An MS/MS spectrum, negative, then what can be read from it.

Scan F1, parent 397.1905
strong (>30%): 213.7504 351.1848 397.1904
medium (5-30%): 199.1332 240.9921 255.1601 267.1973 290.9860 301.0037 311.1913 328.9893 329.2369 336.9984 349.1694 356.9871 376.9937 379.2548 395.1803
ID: No confident match or formula. The spectrum may be mixed. Retention 415 s. Collision energy 40.

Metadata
Organism: Triticum aestivum
Mass spectrometer: Thermo Q Exactive HF-X Orbitrap
Preparation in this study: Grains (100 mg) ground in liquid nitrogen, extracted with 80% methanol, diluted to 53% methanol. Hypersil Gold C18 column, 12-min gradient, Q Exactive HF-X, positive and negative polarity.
Material: grain
Method: negative polarity, C18
Extract: 80% methanol
Strain: Zhoumai 22
Run details: cultivar: ZM22
Project: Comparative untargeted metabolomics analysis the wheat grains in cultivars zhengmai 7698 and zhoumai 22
